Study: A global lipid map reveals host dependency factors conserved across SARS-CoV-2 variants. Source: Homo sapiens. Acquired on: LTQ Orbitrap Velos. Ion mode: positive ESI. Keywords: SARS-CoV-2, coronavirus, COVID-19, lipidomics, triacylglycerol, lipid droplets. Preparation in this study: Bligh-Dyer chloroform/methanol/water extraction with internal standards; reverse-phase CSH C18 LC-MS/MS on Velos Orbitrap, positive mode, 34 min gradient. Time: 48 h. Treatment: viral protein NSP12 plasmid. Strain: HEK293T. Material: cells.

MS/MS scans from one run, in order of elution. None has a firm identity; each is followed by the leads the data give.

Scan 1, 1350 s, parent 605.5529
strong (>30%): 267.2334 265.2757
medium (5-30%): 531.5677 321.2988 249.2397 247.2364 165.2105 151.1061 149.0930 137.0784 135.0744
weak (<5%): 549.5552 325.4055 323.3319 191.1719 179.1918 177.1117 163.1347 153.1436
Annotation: Best ion formula, uncertain: C39H73O4+. This scan alone may not settle the call. Some main peaks are unassigned, so the spectrum may be mixed.

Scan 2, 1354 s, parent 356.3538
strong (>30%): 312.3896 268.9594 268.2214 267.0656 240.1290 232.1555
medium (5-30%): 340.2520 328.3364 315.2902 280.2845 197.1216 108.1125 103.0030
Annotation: Ion formula C22H46NO2+; adduct and structure open. Some main peaks are unassigned, so the spectrum may be mixed.

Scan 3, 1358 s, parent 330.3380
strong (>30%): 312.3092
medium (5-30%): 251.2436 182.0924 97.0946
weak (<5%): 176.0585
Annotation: Best ion formula, uncertain: C20H44NO2+. Some main peaks are unassigned, so the spectrum may be mixed.

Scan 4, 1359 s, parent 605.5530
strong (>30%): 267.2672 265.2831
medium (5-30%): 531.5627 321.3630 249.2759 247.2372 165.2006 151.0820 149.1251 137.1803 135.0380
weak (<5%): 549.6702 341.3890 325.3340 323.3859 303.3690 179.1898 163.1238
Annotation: Best ion formula, uncertain: C39H73O4+. Some main peaks are unassigned, so the spectrum may be mixed.

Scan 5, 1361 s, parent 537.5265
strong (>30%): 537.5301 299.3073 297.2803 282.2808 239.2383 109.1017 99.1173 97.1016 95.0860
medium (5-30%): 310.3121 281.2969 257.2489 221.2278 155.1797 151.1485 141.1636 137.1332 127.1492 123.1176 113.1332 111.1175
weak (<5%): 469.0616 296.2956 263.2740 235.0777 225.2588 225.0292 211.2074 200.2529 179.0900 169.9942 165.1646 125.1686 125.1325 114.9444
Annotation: Fragments with one fitting formula: 165.1646 C12H21+, 155.1797 C11H23+, 151.1485 C11H19+, 137.1332 C10H17+, 127.1492 C9H19+, 125.1325 C9H17+, 123.1176 C9H15+, 113.1332 C8H17+, 111.1175 C8H15+, 109.1017 C8H13+, 99.1173 C7H15+, 97.1016 C7H13+, 95.0860 C7H11+.

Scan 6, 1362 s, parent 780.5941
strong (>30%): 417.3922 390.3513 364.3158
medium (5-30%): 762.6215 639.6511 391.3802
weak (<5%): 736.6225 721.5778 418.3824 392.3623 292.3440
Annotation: Best ion formula, uncertain: C45H83NO7P+. This scan alone may not settle the call.

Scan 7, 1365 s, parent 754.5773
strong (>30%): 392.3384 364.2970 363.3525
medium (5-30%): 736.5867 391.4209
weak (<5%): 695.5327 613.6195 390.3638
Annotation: Best ion formula, uncertain: C43H81NO7P+.

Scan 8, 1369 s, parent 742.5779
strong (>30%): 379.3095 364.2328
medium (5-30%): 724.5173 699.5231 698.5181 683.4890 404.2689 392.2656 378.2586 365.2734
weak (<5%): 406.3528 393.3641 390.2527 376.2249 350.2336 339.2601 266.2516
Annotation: A weak lead: PE 37:1, C42H82NO8P, [M+H-H2O]+. This scan alone may not settle the call. Confidence 0.67.
Fragment ions: 379.3095 C23H41NO3+•; 350.2336 C20H32NO4+

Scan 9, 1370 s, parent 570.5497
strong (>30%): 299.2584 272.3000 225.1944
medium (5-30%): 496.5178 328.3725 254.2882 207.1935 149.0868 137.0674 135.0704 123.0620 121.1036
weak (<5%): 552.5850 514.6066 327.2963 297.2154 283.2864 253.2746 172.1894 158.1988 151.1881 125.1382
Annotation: Best ion formula, uncertain: C35H72NO4+. This scan alone may not settle the call. Some main peaks are unassigned, so the spectrum may be mixed.

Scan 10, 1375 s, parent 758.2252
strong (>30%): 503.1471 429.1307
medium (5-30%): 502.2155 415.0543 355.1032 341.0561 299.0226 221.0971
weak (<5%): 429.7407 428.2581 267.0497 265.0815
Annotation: Likely siloxane background ion. This scan alone may not settle the call. Confidence 0.93.

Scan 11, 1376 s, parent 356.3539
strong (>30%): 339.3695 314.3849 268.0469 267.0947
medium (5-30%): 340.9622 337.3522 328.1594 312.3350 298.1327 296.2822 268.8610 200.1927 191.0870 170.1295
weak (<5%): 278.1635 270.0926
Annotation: Ion formula C22H46NO2+; adduct and structure open. Some main peaks are unassigned, so the spectrum may be mixed.

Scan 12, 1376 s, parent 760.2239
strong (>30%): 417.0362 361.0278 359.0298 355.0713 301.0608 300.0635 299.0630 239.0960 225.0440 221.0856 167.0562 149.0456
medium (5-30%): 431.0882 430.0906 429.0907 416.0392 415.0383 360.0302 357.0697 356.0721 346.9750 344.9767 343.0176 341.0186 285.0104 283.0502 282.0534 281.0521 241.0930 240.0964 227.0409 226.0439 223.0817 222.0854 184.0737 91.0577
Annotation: Fragments with one fitting formula: 149.0456 C5H9O5+.

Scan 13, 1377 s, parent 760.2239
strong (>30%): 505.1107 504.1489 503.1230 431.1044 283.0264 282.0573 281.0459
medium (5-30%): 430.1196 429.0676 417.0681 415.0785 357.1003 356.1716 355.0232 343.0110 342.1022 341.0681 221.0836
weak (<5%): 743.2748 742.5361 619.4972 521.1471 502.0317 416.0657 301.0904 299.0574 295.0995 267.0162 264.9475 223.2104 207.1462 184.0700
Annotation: Likely siloxane background ion. This scan alone may not settle the call. Confidence 0.93.

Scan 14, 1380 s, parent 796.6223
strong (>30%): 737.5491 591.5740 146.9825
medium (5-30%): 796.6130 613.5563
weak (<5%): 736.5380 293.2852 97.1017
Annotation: Best ion formula, uncertain: C44H88NNaO7P+. Likely class: Glycerophospholipids. Confidence 0.80.
Fragment ions: 737.5491 C41H79NaO7P+ (C3H9N lost); 591.5740 C39H75O3+; 146.9825 C2H5NaO4P+

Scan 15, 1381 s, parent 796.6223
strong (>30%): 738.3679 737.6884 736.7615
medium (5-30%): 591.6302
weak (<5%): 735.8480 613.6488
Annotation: Best ion formula, uncertain: C44H88NNaO7P+. This scan alone may not settle the call. Some main peaks are unassigned, so the spectrum may be mixed.

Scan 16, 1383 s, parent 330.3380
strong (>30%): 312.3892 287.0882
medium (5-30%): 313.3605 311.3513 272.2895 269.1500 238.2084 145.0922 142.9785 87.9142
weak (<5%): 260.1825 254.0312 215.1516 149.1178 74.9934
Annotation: Best ion formula, uncertain: C20H44NO2+. Some main peaks are unassigned, so the spectrum may be mixed.
